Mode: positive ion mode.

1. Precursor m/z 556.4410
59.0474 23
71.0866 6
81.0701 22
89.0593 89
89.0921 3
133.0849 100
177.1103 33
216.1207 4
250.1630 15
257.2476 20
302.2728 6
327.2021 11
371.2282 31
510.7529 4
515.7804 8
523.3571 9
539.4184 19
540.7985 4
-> [M+NH4]+ of C28H58O9; a weak lead is Octaethylene glycol monododecyl ether, CCCCCCCCCCCCOCCOCCOCCOCCOCCOCCOCCOCCO or something close to it. Class: Organooxygen compounds. This scan alone may not settle the call. Estimated probability 0.52. Observed at 2.3 min.
Candidates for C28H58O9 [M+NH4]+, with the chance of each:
- Octaethylene glycol monododecyl ether, CCCCCCCCCCCCOCCOCCOCCOCCOCCOCCOCCOCCO, p=35%
- CCCCCCCOCCOCCOCCOCCOCCOCCOCCOCCOCCCCC, p=6%
- CCCCCCOCCOCCOCCOCCOCCOCCOCCOCCOCCCCCC, p=4%
- none of these, p=55%
Assigned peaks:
- m/z 371.2282 C16H35O9+
- m/z 327.2021 C14H31O8+
- m/z 257.2476 C16H33O2+
- m/z 133.0849 C6H13O3+
- m/z 89.0593 C4H9O2+
- m/z 81.0701 C6H9+

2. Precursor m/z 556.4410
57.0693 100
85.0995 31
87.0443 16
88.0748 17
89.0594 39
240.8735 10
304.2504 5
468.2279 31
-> [M+NH4]+ of C28H58O9; a weak lead is Octaethylene glycol monododecyl ether, CCCCCCCCCCCCOCCOCCOCCOCCOCCOCCOCCOCCO or something close to it. Estimated probability 0.50. Observed at 2.3 min.
Candidates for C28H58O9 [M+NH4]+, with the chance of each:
- Octaethylene glycol monododecyl ether, CCCCCCCCCCCCOCCOCCOCCOCCOCCOCCOCCOCCO, p=34%
- none of these, p=66%
Assigned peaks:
- m/z 89.0594 C4H9O2+
- m/z 87.0443 C4H7O2+
- m/z 57.0693 C4H9+

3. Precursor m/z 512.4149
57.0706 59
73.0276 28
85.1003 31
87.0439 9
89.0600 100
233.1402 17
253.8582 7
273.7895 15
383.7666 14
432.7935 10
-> Tentative composition C26H58NO8+. Estimated probability 0.64. Observed at 2.3 min.
Candidates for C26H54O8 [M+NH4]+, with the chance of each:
- Dodecylheptaglycol, CCCCCCCCCCCCOCCOCCOCCOCCOCCOCCOCCO, p=16%
- CC(C)(C)CCOCCOCCOCCOCCOCCOCCOCCOCCC(C)(C)C, p=3%
- none of these, p=81%
Assigned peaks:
- m/z 89.0600 C4H9O2+
- m/z 87.0439 C4H7O2+
- m/z 85.1003 C6H13+
- m/z 73.0276 C3H5O2+
- m/z 57.0706 C4H9+

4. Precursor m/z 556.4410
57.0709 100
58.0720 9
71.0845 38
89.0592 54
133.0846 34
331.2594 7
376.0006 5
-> Composition C28H62NO9+; not identified further. This scan alone may not settle the call. Observed at 2.3 min.

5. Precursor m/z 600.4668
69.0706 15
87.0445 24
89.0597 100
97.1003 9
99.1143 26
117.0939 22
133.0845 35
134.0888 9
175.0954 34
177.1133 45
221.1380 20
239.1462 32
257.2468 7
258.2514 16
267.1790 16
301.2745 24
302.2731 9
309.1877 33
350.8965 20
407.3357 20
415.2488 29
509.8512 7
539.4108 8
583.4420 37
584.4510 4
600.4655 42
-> [M+NH4]+ of C30H62O10; a weak lead is Polidocanol, CCCCCCCCCCCCOCCOCCOCCOCCOCCOCCOCCOCCOCCO or something close to it. Class: Organooxygen compounds. Estimated probability 0.62. Observed at 2.3 min.
Candidates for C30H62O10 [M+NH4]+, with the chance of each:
- Polidocanol, CCCCCCCCCCCCOCCOCCOCCOCCOCCOCCOCCOCCOCCO, p=62%
- CCCCCCCCCCCCC(O)COCCOCCOCCOCCOCCOCCOCCOCCO, p=3%
- none of these, p=35%
Assigned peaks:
- m/z 600.4655 precursor
- m/z 583.4420 C30H63O10+ loss of NH3
- m/z 407.3357 C22H47O6+
- m/z 301.2745 C18H37O3+
- m/z 267.1790 C12H27O6+
- m/z 257.2468 C16H33O2+
- m/z 221.1380 C10H21O5+
- m/z 175.0954 C8H15O4+
- m/z 97.1003 C7H13+
- m/z 89.0597 C4H9O2+
- m/z 87.0445 C4H7O2+
- m/z 69.0706 C5H9+

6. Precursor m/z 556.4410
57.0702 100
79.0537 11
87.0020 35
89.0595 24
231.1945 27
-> Tentative composition C28H62NO9+. Class: Organooxygen compounds. Estimated probability 0.64. Observed at 2.3 min.
Candidates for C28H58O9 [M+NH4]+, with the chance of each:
- Octaethylene glycol monododecyl ether, CCCCCCCCCCCCOCCOCCOCCOCCOCCOCCOCCOCCO, p=30%
- CCCCCCOCCOCCOCCOCCOCCOCCOCCOCCOCCCCCC, p=5%
- none of these, p=65%
Assigned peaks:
- m/z 231.1945 C13H27O3+
- m/z 89.0595 C4H9O2+
- m/z 79.0537 C6H7+
- m/z 57.0702 C4H9+

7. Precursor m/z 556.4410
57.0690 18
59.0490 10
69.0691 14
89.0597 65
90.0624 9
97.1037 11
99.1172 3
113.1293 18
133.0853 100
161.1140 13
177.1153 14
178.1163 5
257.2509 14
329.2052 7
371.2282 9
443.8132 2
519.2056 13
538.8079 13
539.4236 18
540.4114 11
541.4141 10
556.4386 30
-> [M+NH4]+ of C28H58O9; probably Octaethylene glycol monododecyl ether, CCCCCCCCCCCCOCCOCCOCCOCCOCCOCCOCCOCCO or a near isomer. Class: Organooxygen compounds. Estimated probability 0.74. Observed at 2.3 min.
Candidates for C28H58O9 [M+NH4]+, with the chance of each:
- Octaethylene glycol monododecyl ether, CCCCCCCCCCCCOCCOCCOCCOCCOCCOCCOCCOCCO, p=74%
- CCCCCCOCCOCCOCCOCCOCCOCCOCCOCCOCCCCCC, p=3%
- none of these, p=23%
Assigned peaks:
- m/z 556.4386 precursor
- m/z 540.4114 C27H58NO9+ loss of CH4
- m/z 371.2282 C16H35O9+
- m/z 177.1153 C11H15NO+•
- m/z 133.0853 C6H13O3+
- m/z 89.0597 C4H9O2+
- m/z 69.0691 C5H9+
- m/z 59.0490 C3H7O+
- m/z 57.0690 C4H9+

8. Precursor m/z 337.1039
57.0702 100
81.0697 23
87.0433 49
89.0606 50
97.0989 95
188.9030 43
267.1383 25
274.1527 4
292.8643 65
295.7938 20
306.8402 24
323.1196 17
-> Low-mass fragments fit 87.0433 C4H7O2+, 81.0697 C6H9+, 57.0702 C4H9+. Observed at 2.3 min.

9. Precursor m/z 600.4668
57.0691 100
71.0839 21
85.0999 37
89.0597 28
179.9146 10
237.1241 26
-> [M+NH4]+ of C30H62O10; a weak lead is Polidocanol, CCCCCCCCCCCCOCCOCCOCCOCCOCCOCCOCCOCCOCCO or something close to it. This scan alone may not settle the call. Estimated probability 0.58. Observed at 2.3 min.
Candidates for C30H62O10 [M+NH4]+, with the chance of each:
- Polidocanol, CCCCCCCCCCCCOCCOCCOCCOCCOCCOCCOCCOCCOCCO, p=58%
- none of these, p=42%
Assigned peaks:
- m/z 89.0597 C4H9O2+
- m/z 57.0691 C4H9+

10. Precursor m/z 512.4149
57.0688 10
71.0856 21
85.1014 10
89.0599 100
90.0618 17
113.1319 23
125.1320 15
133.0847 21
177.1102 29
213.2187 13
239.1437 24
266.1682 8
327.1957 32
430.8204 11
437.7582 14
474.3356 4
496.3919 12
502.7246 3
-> Likely formula C26H54O8 ([M+NH4]+, ion C26H58NO8+). Estimated probability 0.76. Observed at 2.4 min.
Candidates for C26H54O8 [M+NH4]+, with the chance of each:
- Dodecylheptaglycol, CCCCCCCCCCCCOCCOCCOCCOCCOCCOCCOCCO, p=47%
- CCCCCCOCCOCCOCCOCCOCCOCCOCCOCCCCCC, p=4%
- none of these, p=49%
Assigned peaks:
- m/z 125.1320 C9H17+
- m/z 113.1319 C8H17+
- m/z 89.0599 C4H9O2+
- m/z 85.1014 C6H13+
- m/z 71.0856 C5H11+
- m/z 57.0688 C4H9+

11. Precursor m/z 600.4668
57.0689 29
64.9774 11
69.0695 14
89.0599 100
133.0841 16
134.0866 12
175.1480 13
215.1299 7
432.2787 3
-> [M+NH4]+ of C30H62O10; a weak lead is Polidocanol, CCCCCCCCCCCCOCCOCCOCCOCCOCCOCCOCCOCCOCCO or something close to it. Class: Organooxygen compounds. Estimated probability 0.56. Observed at 2.3 min.
Candidates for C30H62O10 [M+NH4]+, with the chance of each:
- Polidocanol, CCCCCCCCCCCCOCCOCCOCCOCCOCCOCCOCCOCCOCCO, p=56%
- CCCCCCOCCOCCOCCOCCOCCOCCOCCOCCOCCOCCCCCC, p=12%
- CCCCCCCCOCCOCCOCCOCCOCCOCCOCCOCCOCCOCCCC, p=9%
- CCCCCCCOCCOCCOCCOCCOCCOCCOCCOCCOCCOCCCCC, p=4%
- CCCCCCCCCCCCC(O)COCCOCCOCCOCCOCCOCCOCCOCCO, p=3%
- none of these, p=16%
Assigned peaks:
- m/z 175.1480 C13H19+
- m/z 89.0599 C4H9O2+
- m/z 69.0695 C5H9+
- m/z 57.0689 C4H9+

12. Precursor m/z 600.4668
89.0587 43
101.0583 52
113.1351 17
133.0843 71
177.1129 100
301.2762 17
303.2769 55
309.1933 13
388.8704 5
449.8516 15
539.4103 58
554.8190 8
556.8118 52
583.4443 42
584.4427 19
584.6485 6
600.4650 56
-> Composition C30H66NO10+; not identified further. Observed at 2.3 min.

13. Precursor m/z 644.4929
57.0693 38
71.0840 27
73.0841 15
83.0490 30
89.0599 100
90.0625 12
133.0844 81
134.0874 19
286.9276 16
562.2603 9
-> Composition C32H70NO11+; not identified further. This scan alone may not settle the call. Observed at 2.3 min.

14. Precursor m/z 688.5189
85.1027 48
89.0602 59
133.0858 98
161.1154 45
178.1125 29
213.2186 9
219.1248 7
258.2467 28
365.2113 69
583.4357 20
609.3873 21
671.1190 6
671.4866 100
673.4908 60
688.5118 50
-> Composition C34H74NO12+; not identified further. This scan alone may not settle the call. Observed at 2.4 min.

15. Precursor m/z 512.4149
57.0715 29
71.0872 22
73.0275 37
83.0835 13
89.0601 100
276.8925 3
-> [M+NH4]+ of C26H54O8; a weak lead is Dodecylheptaglycol, CCCCCCCCCCCCOCCOCCOCCOCCOCCOCCOCCO or something close to it. Class: Organooxygen compounds. Estimated probability 0.51. Observed at 2.3 min.
Candidates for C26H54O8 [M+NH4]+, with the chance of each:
- Dodecylheptaglycol, CCCCCCCCCCCCOCCOCCOCCOCCOCCOCCOCCO, p=51%
- none of these, p=49%
Assigned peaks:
- m/z 89.0601 C4H9O2+
- m/z 73.0275 C3H5O2+

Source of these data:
Acquired on: 6545 Q-TOF LC/MS
Method: Agilent 6545 Q-TOF LC/MS
Run type: blank
Data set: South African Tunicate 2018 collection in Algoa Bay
